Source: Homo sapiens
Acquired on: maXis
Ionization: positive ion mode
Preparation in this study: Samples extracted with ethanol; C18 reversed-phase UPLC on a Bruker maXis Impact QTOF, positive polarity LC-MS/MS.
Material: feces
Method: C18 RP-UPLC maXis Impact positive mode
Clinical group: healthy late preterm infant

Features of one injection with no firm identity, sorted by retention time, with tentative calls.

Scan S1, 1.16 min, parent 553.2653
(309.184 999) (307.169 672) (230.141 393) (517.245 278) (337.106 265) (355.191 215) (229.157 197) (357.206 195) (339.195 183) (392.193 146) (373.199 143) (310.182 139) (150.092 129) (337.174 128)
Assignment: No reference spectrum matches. Tentative formulas, best first: C29H37N4O7+, score 0.16. Precursor loses 2 H2O to 517.245, C6H12O6 to 373.199, C12H20O10 to 229.157.

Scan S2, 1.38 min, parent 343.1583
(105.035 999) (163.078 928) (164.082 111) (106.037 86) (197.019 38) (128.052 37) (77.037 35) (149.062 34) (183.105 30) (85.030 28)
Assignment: Ion formula C20H23O5+; adduct and structure open. A better scan would help confirm this.

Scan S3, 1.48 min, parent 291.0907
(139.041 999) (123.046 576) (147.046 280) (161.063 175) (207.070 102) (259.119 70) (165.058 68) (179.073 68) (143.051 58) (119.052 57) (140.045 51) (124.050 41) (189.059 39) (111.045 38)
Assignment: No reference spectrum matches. Tentative formulas, best first: C13H15N4O2S+, score 0.39; C12H19O6S+, score 0.19.

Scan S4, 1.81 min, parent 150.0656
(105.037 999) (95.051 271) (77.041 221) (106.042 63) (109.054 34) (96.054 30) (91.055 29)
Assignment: C7H8N3O+; most likely C7H7N3O as [M+H]+. No structure assigned. Some main peaks are unassigned, so the spectrum may be mixed.

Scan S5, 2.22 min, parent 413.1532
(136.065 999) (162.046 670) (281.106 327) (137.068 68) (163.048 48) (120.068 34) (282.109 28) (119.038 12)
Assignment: Likely metal adduct ion.

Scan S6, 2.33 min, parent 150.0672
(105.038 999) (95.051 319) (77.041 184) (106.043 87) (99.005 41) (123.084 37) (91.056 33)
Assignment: C7H8N3O+; most likely C7H7N3O as [M+H]+. No structure assigned. Some main peaks are unassigned, so the spectrum may be mixed.

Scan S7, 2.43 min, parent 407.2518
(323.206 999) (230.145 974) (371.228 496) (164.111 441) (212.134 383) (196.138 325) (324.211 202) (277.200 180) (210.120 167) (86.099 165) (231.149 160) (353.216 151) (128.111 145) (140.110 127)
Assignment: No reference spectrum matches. No formula scored well. Precursor loses 2 H2O to 371.228.

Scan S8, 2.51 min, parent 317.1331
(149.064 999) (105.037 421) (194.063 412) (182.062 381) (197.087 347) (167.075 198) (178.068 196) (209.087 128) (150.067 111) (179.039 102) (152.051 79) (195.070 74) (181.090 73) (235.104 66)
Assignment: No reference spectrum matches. Tentative formulas, best first: C17H21N2O2S+, score 0.34.

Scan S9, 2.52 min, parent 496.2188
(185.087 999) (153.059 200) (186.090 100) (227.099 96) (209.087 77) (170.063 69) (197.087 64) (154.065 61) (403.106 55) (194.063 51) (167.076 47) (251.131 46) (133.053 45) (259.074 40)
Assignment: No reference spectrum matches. Tentative formulas, best first: C21H38NO10S+, score 0.09.

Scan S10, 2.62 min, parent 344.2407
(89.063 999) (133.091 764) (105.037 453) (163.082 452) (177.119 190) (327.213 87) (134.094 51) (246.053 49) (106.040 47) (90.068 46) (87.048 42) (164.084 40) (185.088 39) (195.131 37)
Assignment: Tentative composition C18H34NO5+. The call may need more than this one scan. Some main peaks are unassigned, so the spectrum may be mixed.

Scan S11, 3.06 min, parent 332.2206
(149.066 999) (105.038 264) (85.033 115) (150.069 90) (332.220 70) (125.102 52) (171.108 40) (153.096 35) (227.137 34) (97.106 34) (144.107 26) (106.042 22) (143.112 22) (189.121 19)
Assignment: Ion formula C15H30N3O5+; adduct and structure open. A better scan would help confirm this. Some main peaks are unassigned, so the spectrum may be mixed.

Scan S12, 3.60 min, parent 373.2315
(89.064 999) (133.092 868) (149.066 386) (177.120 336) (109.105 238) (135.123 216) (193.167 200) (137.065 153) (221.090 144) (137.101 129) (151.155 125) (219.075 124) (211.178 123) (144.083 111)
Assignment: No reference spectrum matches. No formula scored well. Precursor loses C6H10O5 to 211.178, C6H12O6 to 193.167.

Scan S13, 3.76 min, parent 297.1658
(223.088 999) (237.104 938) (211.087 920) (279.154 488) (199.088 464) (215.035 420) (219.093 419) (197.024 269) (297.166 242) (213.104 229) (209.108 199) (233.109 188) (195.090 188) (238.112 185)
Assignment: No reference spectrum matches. No formula scored well. Precursor loses H2O to 279.154.

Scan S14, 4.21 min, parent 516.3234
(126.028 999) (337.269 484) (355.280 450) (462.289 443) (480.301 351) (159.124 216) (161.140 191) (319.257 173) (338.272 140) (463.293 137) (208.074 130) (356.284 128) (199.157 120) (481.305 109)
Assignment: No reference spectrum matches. No formula scored well. Precursor loses 2 H2O to 480.301, 3 H2O to 462.289. Fragments with one fitting formula: 161.140 C6H17N4O+.

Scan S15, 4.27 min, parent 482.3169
(464.304 999)[C26H42NO6+] (126.027 655) (201.173 587) (208.073 402) (339.284 388) (215.191 340) (465.306 290) (161.139 248) (147.123 195) (175.156 192) (135.123 183) (321.272 182) (159.124 156) (177.135 146)
Assignment: Tentative composition C26H44NO7+. A better scan would help confirm this.

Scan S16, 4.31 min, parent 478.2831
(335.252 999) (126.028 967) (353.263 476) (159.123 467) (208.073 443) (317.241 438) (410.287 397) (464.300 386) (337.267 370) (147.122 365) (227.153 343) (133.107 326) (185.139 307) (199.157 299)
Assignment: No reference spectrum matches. No formula scored well. Precursor loses C2H8NO4P to 337.267.

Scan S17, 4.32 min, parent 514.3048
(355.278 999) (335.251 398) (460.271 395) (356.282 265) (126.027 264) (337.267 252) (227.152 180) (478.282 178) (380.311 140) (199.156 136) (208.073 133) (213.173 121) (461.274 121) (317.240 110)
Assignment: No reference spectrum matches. No formula scored well. Precursor loses 2 H2O to 478.282, 3 H2O to 460.271.

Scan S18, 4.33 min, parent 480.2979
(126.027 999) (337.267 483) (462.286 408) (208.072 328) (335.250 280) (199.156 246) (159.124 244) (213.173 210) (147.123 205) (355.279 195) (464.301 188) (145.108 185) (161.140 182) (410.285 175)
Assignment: Tentative composition C26H42NO7+. This ion alone may not settle the call.

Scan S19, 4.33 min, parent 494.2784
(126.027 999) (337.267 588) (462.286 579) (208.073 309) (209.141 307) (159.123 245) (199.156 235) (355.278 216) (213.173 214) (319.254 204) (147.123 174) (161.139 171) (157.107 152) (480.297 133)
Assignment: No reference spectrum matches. No formula scored well. Fragments with one fitting formula: 161.139 C6H17N4O+.

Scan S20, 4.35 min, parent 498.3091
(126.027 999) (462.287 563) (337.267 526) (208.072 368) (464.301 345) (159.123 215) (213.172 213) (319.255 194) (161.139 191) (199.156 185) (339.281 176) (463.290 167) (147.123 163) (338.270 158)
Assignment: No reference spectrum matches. No formula scored well. Precursor loses 2 H2O to 462.287. Fragments with one fitting formula: 161.139 C6H17N4O+.

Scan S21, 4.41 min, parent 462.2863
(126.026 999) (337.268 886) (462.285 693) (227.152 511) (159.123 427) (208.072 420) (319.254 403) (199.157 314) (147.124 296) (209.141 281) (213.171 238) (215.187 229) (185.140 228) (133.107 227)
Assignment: Ion formula C26H40NO6+; adduct and structure open. A better scan would help confirm this.

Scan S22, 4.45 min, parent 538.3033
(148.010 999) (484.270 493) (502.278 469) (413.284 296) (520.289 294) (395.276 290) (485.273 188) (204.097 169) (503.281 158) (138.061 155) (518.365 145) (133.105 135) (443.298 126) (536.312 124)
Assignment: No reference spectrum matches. No formula scored well. Precursor loses H2O to 520.289, 2 H2O to 502.278, 3 H2O to 484.270.

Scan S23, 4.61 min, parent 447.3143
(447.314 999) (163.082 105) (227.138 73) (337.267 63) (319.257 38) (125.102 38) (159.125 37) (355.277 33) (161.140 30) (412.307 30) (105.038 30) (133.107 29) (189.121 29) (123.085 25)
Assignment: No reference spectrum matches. No formula scored well. Fragments with one fitting formula: 161.140 C6H17N4O+.

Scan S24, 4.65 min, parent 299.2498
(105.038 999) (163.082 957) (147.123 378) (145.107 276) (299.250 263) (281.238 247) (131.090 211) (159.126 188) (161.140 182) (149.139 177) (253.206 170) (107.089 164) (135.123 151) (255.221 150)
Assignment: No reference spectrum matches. No formula scored well. Precursor loses H2O to 281.238, C2H6O to 253.206. Fragments with one fitting formula: 149.139 C5H17N4O+.

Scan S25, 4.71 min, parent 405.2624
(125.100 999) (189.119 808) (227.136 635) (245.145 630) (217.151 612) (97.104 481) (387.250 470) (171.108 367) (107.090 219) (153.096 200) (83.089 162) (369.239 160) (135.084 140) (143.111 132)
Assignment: Tentative composition C24H37O5+. A better scan would help confirm this. Some main peaks are unassigned, so the spectrum may be mixed.

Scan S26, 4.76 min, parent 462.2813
(412.297 999) (337.263 738) (319.252 373) (227.149 262) (158.086 208) (213.170 198) (209.138 191)[C9H21O5+] (199.154 160) (201.170 142) (159.121 119) (227.186 117) (215.186 113) (211.154 103) (126.025 94)
Assignment: Tentative composition C26H40NO6+. A better scan would help confirm this.

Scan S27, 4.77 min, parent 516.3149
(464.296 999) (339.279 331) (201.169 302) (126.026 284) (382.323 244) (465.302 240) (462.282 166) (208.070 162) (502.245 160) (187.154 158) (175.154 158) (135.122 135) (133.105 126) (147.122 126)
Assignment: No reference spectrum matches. No formula scored well. Precursor loses 3 H2O to 462.282.

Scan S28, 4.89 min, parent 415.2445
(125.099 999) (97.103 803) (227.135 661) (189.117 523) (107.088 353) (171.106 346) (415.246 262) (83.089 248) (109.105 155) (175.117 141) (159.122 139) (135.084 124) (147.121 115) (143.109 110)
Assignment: Tentative composition C23H36NaO5+. This ion alone may not settle the call. Some main peaks are unassigned, so the spectrum may be mixed.

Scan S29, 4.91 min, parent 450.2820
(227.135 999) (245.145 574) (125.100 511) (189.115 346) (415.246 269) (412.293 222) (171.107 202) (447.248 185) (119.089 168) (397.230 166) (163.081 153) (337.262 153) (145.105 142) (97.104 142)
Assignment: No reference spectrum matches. No formula scored well. Precursor loses H2O + NH3 to 415.246.
